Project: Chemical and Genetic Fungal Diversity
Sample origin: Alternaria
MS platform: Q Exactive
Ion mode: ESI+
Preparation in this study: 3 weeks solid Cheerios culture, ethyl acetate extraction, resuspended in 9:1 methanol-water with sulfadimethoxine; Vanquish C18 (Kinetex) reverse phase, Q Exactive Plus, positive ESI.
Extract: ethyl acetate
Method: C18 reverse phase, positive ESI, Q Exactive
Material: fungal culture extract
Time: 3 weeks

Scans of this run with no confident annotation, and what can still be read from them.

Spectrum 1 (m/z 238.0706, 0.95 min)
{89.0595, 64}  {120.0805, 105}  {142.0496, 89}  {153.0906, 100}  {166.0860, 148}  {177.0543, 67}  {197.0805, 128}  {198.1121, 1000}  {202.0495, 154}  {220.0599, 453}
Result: Likely formula C11H11NO5 ([M+H]+, ion C11H12NO5+).

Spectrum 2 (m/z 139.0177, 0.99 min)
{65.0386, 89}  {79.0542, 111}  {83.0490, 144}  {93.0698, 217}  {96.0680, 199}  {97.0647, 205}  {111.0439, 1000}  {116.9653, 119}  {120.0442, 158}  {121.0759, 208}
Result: Low-mass fragments fit 65.0386 C5H5+. Formula: undetermined. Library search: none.

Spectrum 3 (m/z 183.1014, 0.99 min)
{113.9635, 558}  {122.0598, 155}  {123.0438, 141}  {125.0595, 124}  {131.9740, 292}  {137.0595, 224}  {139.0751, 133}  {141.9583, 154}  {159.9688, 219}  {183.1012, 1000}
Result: Likely formula C10H14O3 ([M+H]+, ion C10H15O3+).

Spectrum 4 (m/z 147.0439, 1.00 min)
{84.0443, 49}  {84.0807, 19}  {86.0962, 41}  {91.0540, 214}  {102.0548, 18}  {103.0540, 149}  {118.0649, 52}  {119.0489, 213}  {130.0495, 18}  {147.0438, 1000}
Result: Mass differences fit CO to 119.0489, CO2 to 103.0540. Low-mass fragments fit 103.0540 C8H7+, 91.0540 C7H7+, 84.0807 C5H10N+, 84.0443 C4H6NO+. Possible markers: 91.0540 (benzyl or tropylium), 84.0443 (glutamate or glutamine fragment). Formula: undetermined. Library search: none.

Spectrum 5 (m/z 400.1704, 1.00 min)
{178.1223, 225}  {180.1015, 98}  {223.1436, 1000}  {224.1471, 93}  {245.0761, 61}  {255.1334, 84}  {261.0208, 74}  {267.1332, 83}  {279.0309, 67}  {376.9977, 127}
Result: Tentative formulas, best first: C17H26N3O8+ (67% of fragment height). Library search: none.

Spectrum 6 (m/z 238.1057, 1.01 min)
{120.0806, 94}(C8H10N+)  {142.0497, 53}(C6H8NO3+ (loss of C6H8O))  {153.0907, 92}(C9H13O2+ (loss of C3H3NO2))  {166.0859, 138}(C9H12NO2+ (loss of C3H4O2))  {181.0855, 49}(C10H13O3+ (loss of C2H3NO))  {197.0804, 131}(C10H13O4+ (loss of C2H3N))  {198.1122, 1000}  {202.0494, 105}  {220.0600, 305}  {238.1051, 187}(C12H16NO4+ (precursor))
Result: Ion formula probably C12H16NO4+. (p = 0.64)

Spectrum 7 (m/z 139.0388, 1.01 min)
{80.0494, 96}  {83.0490, 125}(C5H7O+ (loss of C2O2))  {93.0698, 203}  {96.0681, 143}  {97.0646, 175}  {111.0439, 1000}(C6H7O2+ (loss of CO))  {116.9654, 135}  {120.0442, 107}  {121.0759, 135}  {139.0390, 446}(C7H7O3+ (precursor))
Result: Likely formula C7H6O3 ([M+H]+, ion C7H7O3+). (p = 0.89).
Chance of each structure for C7H6O3 [M+H]+: 0.06 COC1=CC(=O)C=CC1=O; 0.06 4-methoxycyclohexa-3,5-diene-1,2-dione, COC1=CC(=O)C(=O)C=C1; 0.06 3-methoxy-[1,2]benzoquinone, COC1=CC=CC(=O)C1=O; 0.05 2-hydroxy-5-methylcyclohexa-2,5-diene-1,4-dione, CC1=CC(=O)C(O)=CC1=O; 0.04 4-(hydroxymethyl)cyclohexa-3,5-diene-1,2-dione, O=C1C=CC(CO)=CC1=O; 0.73 none of these

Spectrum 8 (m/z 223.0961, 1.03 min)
{135.0438, 428}(C8H7O2+ (loss of C4H8O2))  {136.0755, 470}  {145.0645, 165}(C10H9O+ (loss of C2H6O3))  {147.0437, 109}(C9H7O2+ (loss of C3H8O2))  {149.0232, 141}(C8H5O3+ (loss of C4H10O))  {149.0594, 1000}(C9H9O2+ (loss of C3H6O2))  {165.0543, 137}(C9H9O3+ (loss of C3H6O))  {178.0859, 153}  {182.0807, 147}  {187.0750, 221}(C12H11O2+ (loss of 2 H2O))
Result: Likely formula C12H14O4 ([M+H]+, ion C12H15O4+). (p = 0.84)

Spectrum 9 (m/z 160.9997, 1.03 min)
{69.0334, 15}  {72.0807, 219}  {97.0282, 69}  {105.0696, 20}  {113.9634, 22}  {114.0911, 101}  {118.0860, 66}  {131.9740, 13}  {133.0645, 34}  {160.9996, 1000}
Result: Ion formula probably C7H6KO2+. This ion alone may not settle the call.

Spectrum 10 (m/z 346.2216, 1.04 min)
{62.0602, 51}(C2H8NO+)  {81.0698, 64}(C6H9+)  {95.0490, 82}(C6H7O+)  {102.0912, 1000}(C5H12NO+)  {109.1011, 66}(C8H13+)  {123.0438, 75}(C7H7O2+)  {123.1166, 215}(C9H15+)  {145.0493, 46}(C6H9O4+)  {155.0701, 42}(C8H11O3+)  {346.2213, 538}(C17H32NO6+ (precursor))
Result: Likely formula C17H31NO6 ([M+H]+, ion C17H32NO6+). (p = 0.80)

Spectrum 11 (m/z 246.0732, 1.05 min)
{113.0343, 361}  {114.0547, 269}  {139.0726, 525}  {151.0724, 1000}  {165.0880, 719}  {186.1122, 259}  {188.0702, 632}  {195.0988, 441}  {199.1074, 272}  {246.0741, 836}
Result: Ion formula probably C11H13NNaO4+. This ion alone may not settle the call.

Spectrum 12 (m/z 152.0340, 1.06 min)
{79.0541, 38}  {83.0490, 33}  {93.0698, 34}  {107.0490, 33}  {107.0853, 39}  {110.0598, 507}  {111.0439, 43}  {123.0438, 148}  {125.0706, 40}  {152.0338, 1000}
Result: Formula: undetermined. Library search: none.

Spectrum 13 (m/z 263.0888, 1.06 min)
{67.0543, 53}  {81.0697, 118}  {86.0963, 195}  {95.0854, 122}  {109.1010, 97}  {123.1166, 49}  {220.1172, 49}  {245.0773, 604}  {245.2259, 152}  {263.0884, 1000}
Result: Mass differences fit H2O to 245.0773. Low-mass fragments fit 123.1166 C9H15+, 109.1010 C8H13+, 95.0854 C7H11+, 86.0963 C5H12N+, 81.0697 C6H9+, 67.0543 C5H7+. Possible markers: 86.0963 (leucine or isoleucine immonium). Formula: undetermined. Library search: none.

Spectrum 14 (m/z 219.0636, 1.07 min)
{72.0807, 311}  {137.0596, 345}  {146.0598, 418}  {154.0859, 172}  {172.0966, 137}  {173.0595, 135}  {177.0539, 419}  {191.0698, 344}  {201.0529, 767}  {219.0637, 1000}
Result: Mass differences fit H2O to 201.0529, CO to 191.0698, C2H2O to 177.0539. Low-mass fragments fit 172.0966 C8H14NO3+, 154.0859 C8H12NO2+, 137.0596 C8H9O2+, 72.0807 C4H10N+. Formula: undetermined. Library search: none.

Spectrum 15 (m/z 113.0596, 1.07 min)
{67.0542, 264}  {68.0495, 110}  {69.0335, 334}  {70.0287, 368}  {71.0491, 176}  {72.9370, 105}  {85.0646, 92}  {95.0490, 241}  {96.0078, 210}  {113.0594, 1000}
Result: Mass differences fit H2O to 95.0490, CO to 85.0646, C2H2O to 71.0491, CH2O2 to 67.0542. Low-mass fragments fit 95.0490 C6H7O+, 85.0646 C5H9O+, 71.0491 C4H7O+, 70.0287 C3H4NO+, 69.0335 C4H5O+, 68.0495 C4H6N+, 67.0542 C5H7+. Formula: undetermined. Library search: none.

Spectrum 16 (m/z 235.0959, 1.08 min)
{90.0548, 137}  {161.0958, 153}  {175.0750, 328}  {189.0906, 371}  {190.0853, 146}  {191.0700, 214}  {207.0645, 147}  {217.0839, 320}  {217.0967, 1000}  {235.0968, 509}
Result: Likely formula C13H14O4 ([M+H]+, ion C13H15O4+).

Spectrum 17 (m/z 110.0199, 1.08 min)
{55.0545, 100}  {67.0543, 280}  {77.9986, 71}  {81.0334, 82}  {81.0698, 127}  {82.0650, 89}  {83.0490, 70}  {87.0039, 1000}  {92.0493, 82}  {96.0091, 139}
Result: Formula: undetermined. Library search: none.

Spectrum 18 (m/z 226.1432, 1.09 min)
{55.0544, 184}(C4H7+)  {101.0596, 326}(C5H9O2+)  {110.0599, 260}(C6H8NO+)  {126.0547, 576}(C6H8NO2+)  {165.0883, 169}  {180.1014, 158}(C10H14NO2+ (loss of C2H6O))  {181.0854, 1000}(C10H13O3+ (loss of C2H7N))  {184.0968, 168}(C9H14NO3+ (loss of C3H6))  {208.1087, 160}(C12H16O3+•)  {209.1312, 206}
Result: Ion formula probably C12H20NO3+. (p = 0.81)

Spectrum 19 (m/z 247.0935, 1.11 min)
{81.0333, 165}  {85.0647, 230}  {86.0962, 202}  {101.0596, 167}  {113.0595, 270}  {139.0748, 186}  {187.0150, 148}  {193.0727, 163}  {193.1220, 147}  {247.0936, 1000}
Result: Low-mass fragments fit 113.0595 C6H9O2+, 101.0596 C5H9O2+, 86.0962 C5H12N+, 85.0647 C5H9O+, 81.0333 C5H5O+. Possible markers: 86.0962 (leucine or isoleucine immonium). Formula: undetermined. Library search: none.

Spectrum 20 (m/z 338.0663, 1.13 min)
{146.0598, 58}(C9H8NO+)  {158.0598, 101}(C10H8NO+)  {176.0703, 84}(C10H10NO2+)  {206.0364, 68}(C11H9ClNO+)  {219.0315, 73}(C11H8ClN2O+)  {255.0083, 88}(C11H9Cl2N2O+ (loss of CH9NO3))  {273.0188, 1000}(C11H11Cl2N2O2+ (loss of CH7NO2))  {274.0222, 66}  {285.0187, 687}(C12H11Cl2N2O2+ (loss of 2 H2O + NH3))  {303.0291, 217}(C12H13Cl2N2O3+ (loss of H2O + NH3))
Result: Likely formula C12H14Cl2N2O4 ([M+NH4]+, ion C12H18Cl2N3O4+). Class: Benzene and substituted derivatives. (p = 0.86).
Chance of each structure for C12H14Cl2N2O4 [M+NH4]+: 0.18 NC(=O)c1ccc(C(O)C(CO)NC(=O)C(Cl)Cl)cc1; 0.12 O=CNc1ccc(C(O)C(CO)NC(=O)C(Cl)Cl)cc1 (in silico); 0.70 none of these

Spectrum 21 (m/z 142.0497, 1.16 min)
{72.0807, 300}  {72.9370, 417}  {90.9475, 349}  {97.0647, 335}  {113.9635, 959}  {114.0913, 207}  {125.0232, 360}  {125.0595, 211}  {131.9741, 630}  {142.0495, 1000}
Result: Composition C6H8NO3+; not identified further. This scan alone may not settle the call. Much of the strong signal is not assigned to this ion.

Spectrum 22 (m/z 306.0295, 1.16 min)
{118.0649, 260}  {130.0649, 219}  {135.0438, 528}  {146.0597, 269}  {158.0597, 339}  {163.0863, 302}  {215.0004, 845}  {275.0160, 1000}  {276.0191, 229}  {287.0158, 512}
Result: Low-mass fragments fit 118.0649 C8H8N+. Formula: undetermined. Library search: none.

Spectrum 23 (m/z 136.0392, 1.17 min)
{79.0541, 85}  {80.0493, 136}(C5H6N+ (loss of C2O2))  {81.0697, 42}  {94.0286, 39}(C5H4NO+ (loss of C2H2O))  {107.0489, 66}  {108.0442, 326}(C6H6NO+ (loss of CO))  {109.0282, 73}(C6H5O2+ (loss of HCN))  {109.0645, 60}  {127.0387, 57}  {136.0389, 1000}(C7H6NO2+ (precursor))
Result: [M+H-H2O]+ of C7H7NO3; best candidate, uncertain: 5-Aminosalicylic acid, Nc1ccc(O)c(C(=O)O)c1. Class: Benzene and substituted derivatives. (p = 0.62).
Chance of each structure for C7H7NO3 [M+H-H2O]+: 0.62 5-Aminosalicylic acid, Nc1ccc(O)c(C(=O)O)c1; 0.06 3-Hydroxyanthranilic acid, Nc1c(O)cccc1C(=O)O; 0.04 3-aminosalicylic acid, Nc1cccc(C(=O)O)c1O; 0.28 none of these

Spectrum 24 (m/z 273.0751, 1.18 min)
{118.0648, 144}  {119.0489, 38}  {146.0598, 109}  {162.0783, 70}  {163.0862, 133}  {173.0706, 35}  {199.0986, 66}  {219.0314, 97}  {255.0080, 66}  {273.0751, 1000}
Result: Likely calcium adduct ion: CaC9H17N2O5+. (p = 0.50)

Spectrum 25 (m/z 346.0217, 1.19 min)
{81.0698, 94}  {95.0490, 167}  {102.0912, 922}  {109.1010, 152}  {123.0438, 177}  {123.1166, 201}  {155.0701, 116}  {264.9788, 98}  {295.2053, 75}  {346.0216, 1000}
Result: Low-mass fragments fit 155.0701 C8H11O3+, 123.1166 C9H15+, 123.0438 C7H7O2+, 109.1010 C8H13+, 102.0912 C5H12NO+, 95.0490 C6H7O+, 81.0698 C6H9+. Formula: undetermined. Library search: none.

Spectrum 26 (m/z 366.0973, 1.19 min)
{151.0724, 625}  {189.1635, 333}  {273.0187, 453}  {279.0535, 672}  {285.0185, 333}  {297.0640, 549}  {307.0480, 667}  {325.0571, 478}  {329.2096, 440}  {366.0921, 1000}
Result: Formula: undetermined. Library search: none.

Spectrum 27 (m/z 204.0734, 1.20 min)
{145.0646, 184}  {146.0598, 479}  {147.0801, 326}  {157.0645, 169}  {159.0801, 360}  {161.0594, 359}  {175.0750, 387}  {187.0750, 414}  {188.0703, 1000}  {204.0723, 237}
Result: Composition C12H11O3+; not identified further. What was isolated is the M+1 isotope of that ion.

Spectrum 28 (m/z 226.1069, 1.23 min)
{55.0544, 112}(C4H7+)  {101.0596, 188}(C5H9O2+)  {126.0548, 405}(C6H8NO2+)  {135.0439, 188}(C8H7O2+ (loss of C3H9NO2))  {151.0643, 123}  {161.1067, 112}  {181.0854, 626}(C10H13O3+ (loss of CH3NO))  {184.0963, 142}(C9H14NO3+ (loss of C2H2O))  {209.1294, 193}  {226.1066, 1000}(C11H16NO4+ (precursor))
Result: Likely formula C11H15NO4 ([M+H]+, ion C11H16NO4+). (p = 0.84)

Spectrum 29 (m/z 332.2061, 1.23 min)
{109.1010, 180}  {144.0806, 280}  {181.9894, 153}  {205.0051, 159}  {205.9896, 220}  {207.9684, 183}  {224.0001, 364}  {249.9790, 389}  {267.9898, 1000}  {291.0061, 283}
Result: Ion formula probably C16H30NO6+. This scan alone may not settle the call. Much of the strong signal is not assigned to this ion.

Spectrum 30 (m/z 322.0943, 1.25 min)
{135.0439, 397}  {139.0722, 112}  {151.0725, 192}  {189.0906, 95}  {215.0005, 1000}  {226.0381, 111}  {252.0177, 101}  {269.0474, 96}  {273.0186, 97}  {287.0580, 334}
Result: Mass differences fit H2O + NH3 to 287.0580. Tentative formulas, best first: C15H17ClN3O3+ (49% of fragment height). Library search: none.

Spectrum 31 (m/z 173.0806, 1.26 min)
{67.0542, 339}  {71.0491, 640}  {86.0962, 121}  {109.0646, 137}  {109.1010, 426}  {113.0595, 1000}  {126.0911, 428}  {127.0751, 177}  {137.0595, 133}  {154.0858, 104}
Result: Mass differences fit 2 H2O to 137.0595, CH2O2 to 127.0751, C2H4O2 to 113.0595, CH2O2 + H2O to 109.0646. Low-mass fragments fit 127.0751 C7H11O2+, 113.0595 C6H9O2+, 109.0646 C7H9O+, 71.0491 C4H7O+, 67.0542 C5H7+. Formula: undetermined. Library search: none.

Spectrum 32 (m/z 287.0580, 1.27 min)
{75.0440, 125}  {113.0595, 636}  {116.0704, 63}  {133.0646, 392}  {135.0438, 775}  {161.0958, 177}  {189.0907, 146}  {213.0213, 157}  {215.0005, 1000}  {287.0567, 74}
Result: Tentative formulas, best first: C12H15O6S+ (76% of fragment height); C15H12ClN2O2+ (74% of fragment height). If right, neutral C12H14O6S, [M+H]+. If C12H15O6S+: fragment formulas: 215.0005 C8H7O5S+, 213.0213 C9H9O4S+, 189.0907 C12H13O2+, 161.0958 C11H13O+, 135.0438 C8H7O2+, 133.0646 C9H9O+, 113.0595 C6H9O2+, 75.0440 C3H7O2+. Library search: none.

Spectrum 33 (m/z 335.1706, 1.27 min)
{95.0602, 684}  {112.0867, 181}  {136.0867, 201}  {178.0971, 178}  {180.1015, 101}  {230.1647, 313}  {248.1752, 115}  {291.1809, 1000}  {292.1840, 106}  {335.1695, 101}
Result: Mass differences fit CO2 to 291.1809. Tentative formulas, best first: C16H23N4O4+ (90% of fragment height). If right, neutral C16H22N4O4, [M+H]+. If C16H23N4O4+: peaks explained: 291.1809 C15H23N4O2+, 248.1752 C14H22N3O+, 230.1647 C14H20N3+, 180.1015 C10H14NO2+, 178.0971 C9H12N3O+, 136.0867 C7H10N3+, 112.0867 C5H10N3+, 95.0602 C5H7N2+. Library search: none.

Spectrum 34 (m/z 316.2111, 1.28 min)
{84.0806, 28}(C5H10N+)  {85.0646, 40}(C5H9O+)  {102.0911, 30}(C5H12NO+)  {115.0386, 32}(C5H7O3+)  {123.1165, 32}(C9H15+)  {159.0648, 139}(C7H11O4+)  {176.0913, 179}(C7H14NO4+)  {216.1225, 651}(C10H18NO4+)  {217.1259, 40}  {316.2108, 1000}(C16H30NO5+ (precursor))
Result: [M+H]+ of C16H29NO5; best candidate, uncertain: COC(=O)CCC(=O)OCCN1C(C)(C)CC(O)CC1(C)C. (p = 0.66).
Chance of each structure for C16H29NO5 [M+H]+: 0.66 COC(=O)CCC(=O)OCCN1C(C)(C)CC(O)CC1(C)C; 0.06 C=C(CC(=O)OC)OOCCN1C(C)(C)CC(O)CC1(C)C; 0.03 COC(=O)CCC(=O)OCCN1C(C)(C)CCC(O)C1(C)C; 0.25 none of these
